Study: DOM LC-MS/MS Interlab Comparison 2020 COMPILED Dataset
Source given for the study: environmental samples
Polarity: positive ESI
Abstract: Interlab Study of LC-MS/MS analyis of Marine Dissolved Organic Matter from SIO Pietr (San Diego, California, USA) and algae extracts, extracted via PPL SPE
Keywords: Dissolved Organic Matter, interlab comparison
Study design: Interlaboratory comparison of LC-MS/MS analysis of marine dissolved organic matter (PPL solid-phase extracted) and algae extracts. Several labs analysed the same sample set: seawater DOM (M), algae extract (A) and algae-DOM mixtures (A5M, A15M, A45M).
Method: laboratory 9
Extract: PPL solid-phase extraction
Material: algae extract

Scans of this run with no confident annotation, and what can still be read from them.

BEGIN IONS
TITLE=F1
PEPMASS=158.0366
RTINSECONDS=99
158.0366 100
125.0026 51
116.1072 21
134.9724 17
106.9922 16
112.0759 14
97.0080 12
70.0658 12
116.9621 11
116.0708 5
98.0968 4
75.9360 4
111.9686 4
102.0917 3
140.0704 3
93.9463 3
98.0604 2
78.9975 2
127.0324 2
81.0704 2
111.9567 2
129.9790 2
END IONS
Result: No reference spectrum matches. No confident formula.

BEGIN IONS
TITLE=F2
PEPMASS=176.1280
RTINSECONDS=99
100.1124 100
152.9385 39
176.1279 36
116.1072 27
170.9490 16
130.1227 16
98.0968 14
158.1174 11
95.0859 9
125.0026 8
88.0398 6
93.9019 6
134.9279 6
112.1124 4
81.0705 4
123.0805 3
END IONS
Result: C8H18NO3+; most likely C8H17NO3 as [M+H]+. No structure assigned. Likely class: Carboxylic acids and derivatives.
Chance of each structure for C8H17NO3 [M+H]+: CCCCC(O)C(N)CC(=O)O (in silico), p=0.05; Statine, CC(C)CC(N)C(O)CC(=O)O, p=0.05; something else, p=0.90
Assigned peaks: 176.1279: C8H18NO3+ (precursor); 158.1174: C8H16NO2+ (H2O lost); 130.1227: C7H16NO+ (CH2O2 lost); 116.1072: C6H14NO+ (C2H4O2 lost); 112.1124: C7H14N+ (CH2O2 + H2O lost); 100.1124: C6H14N+ (C2H4O3 lost); 98.0968: C6H12N+ (C2H6O3 lost); 95.0859: C7H11+ (CH7NO3 lost); 88.0398: C3H6NO2+ (C5H12O lost)

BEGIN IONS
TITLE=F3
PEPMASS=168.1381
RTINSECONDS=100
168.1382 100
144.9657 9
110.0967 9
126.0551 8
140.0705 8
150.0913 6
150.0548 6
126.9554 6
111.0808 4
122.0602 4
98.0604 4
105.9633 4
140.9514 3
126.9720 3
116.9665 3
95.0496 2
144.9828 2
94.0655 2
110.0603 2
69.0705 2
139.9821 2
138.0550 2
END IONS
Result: Tentative composition C10H18NO+.

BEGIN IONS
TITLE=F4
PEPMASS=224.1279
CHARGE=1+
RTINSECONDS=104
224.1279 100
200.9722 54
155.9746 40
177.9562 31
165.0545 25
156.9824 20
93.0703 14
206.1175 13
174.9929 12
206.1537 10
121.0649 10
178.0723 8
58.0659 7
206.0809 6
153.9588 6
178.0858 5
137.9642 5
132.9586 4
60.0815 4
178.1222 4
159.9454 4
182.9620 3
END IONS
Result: Tentative composition C12H18NO3+.

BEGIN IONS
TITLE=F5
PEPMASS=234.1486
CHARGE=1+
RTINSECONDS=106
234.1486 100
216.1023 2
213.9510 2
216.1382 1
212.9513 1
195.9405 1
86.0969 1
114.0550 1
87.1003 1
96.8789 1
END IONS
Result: Tentative composition C14H20NO2+.

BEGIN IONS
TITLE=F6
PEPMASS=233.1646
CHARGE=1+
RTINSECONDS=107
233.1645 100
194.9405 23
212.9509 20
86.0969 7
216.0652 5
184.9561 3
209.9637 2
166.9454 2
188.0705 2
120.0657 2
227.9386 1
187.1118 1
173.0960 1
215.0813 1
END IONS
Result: Tentative composition C14H21N2O+. Another ion of the same compound would help confirm this.

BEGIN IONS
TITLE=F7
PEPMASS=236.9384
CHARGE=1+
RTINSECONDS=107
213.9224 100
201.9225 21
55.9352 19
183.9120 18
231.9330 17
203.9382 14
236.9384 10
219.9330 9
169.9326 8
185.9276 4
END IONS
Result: Reads as inorganic or metal-containing ion.

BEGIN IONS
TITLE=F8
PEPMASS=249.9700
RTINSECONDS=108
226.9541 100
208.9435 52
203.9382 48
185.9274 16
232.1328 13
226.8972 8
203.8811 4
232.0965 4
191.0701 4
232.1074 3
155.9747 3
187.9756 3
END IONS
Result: Reads as inorganic or metal-containing ion.
